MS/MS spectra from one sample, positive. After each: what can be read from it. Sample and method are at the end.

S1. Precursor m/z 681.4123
DOMINANT [>50%]:
681.413 [C42H58NaO6+ precursor]
INTERMEDIATE [10-50%]:
527.313 / 603.381
MINOR [<10%]:
109.101 [C8H13+] / 621.392 [C40H54NaO4+] / 589.350 / 467.292 [C31H40NaO2+] / 663.404 [C42H56NaO5+] / 449.279 / 509.304 / 323.746 / 176.831 / 271.188 [C13H28NaO4+] / 163.803
Result: Tentatively Fucoxanthin, CC(=O)OC1CC(C)(C)C(=C=CC(C)=CC=CC(C)=CC=CC=C(C)C=CC=C(C)C(=O)CC23OC2(C)CC(O)CC3(C)C)C(C)(O)C1 (C42H58O6, [M+Na]+). tR 7.0 min.
Candidates for C42H58O6 [M+Na]+, with the chance of each: Fucoxanthin, CC(=O)OC1CC(C)(C)C(=C=CC(C)=CC=CC(C)=CC=CC=C(C)C=CC=C(C)C(=O)CC23OC2(C)CC(O)CC3(C)C)C(C)(O)C1, p=67% | something else, p=33%

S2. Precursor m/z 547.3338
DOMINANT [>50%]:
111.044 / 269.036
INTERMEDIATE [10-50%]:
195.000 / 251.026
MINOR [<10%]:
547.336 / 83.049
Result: By mass alone: 111.044 C6H7O2+. Candidate ion formulas, none certain: C35H48O3P+, score 0.82; C36H48ClO2+, score 0.17. If right, neutral C35H47O3P, [M+H]+. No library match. tR 7.0 min.

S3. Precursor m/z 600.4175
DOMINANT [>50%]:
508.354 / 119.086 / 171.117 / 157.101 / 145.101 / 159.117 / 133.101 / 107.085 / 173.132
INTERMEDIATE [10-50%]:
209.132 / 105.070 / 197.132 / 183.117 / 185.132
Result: By mass alone: 173.132 C13H17+, 171.117 C13H15+, 159.117 C12H15+, 157.101 C12H13+, 145.101 C11H13+, 133.101 C10H13+, 119.086 C9H11+, 107.085 C8H11+, 105.070 C8H9+. Candidate ion formulas, none certain: C36H59NO4P+, score 0.24. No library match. tR 7.0 min.

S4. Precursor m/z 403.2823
DOMINANT [>50%]:
403.282 [C23H40NaO4+ precursor] / 385.271 [C23H38NaO3+]
INTERMEDIATE [10-50%]:
385.225
MINOR [<10%]:
120.117 / 289.700 / 149.948
Result: Tentative composition C23H40NaO4+. tR 7.2 min.

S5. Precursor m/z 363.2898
DOMINANT [>50%]:
363.289 [C23H39O3+ precursor] / 179.143 [C12H19O+]
INTERMEDIATE [10-50%]:
123.080 [C8H11O+]
MINOR [<10%]:
331.262 [C22H35O2+] / 90.977 / 158.964 / 307.226 [C19H31O3+] / 95.085 [C7H11+] / 81.070 [C6H9+] / 99.080 [C6H11O+] / 109.065 [C7H9O+] / 119.086 / 133.101 / 193.158
Result: [M+H]+ of C23H38O3; a weak lead is methyl 11-(3,4-dimethyl-5-pentylfuran-2-yl)undec-10-enoate, CCCCCc1oc(C=CCCCCCCCCC(=O)OC)c(C)c1C or something close to it. tR 7.1 min.
Candidates for C23H38O3 [M+H]+, with the chance of each: methyl 11-(3,4-dimethyl-5-pentylfuran-2-yl)undec-10-enoate, CCCCCc1oc(C=CCCCCCCCCC(=O)OC)c(C)c1C, p=56% | something else, p=44%

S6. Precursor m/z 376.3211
DOMINANT [>50%]:
121.065 [C8H9O+]
INTERMEDIATE [10-50%]:
138.091 [C8H12NO+] / 376.321 [C24H42NO2+ precursor]
Result: Likely N-[2-(4-hydroxyphenyl)ethyl]hexadecanamide, CCCCCCCCCCCCCCCC(=O)NCCc1ccc(O)cc1 or a close isomer (C24H41NO2, [M+H]+). Class: Phenols. tR 7.0 min.
Candidates for C24H41NO2 [M+H]+, with the chance of each: N-[2-(4-hydroxyphenyl)ethyl]hexadecanamide, CCCCCCCCCCCCCCCC(=O)NCCc1ccc(O)cc1, p=49% | something else, p=51%

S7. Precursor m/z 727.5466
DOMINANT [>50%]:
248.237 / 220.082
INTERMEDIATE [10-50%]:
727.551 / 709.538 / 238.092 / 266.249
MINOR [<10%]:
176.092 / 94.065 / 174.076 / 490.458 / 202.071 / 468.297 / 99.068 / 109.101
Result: Mass differences fit H2O to 709.538. By mass alone: 94.065 C6H8N+. No confident formula. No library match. tR 7.1 min.

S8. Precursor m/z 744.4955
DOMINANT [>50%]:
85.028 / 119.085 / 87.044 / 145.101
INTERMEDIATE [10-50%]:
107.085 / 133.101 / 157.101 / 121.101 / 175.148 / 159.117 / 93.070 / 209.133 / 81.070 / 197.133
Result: By mass alone: 159.117 C12H15+, 157.101 C12H13+, 145.101 C11H13+, 133.101 C10H13+, 121.101 C9H13+, 119.085 C9H11+, 107.085 C8H11+, 93.070 C7H9+, 87.044 C4H7O2+, 85.028 C4H5O2+, 81.070 C6H9+. Candidate ion formulas, none certain: C43H71NO7P+, score 0.43. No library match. tR 7.5 min.

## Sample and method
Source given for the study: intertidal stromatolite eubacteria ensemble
Mass spectrometer: Q Exactive
Preparation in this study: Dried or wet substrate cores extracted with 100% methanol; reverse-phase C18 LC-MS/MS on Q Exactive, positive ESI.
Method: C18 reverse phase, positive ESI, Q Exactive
Material: stromatolite substrate core
Core depth: middle
Extract: methanol (100%)
Setting: Middle of pool
Time: day 2
Project: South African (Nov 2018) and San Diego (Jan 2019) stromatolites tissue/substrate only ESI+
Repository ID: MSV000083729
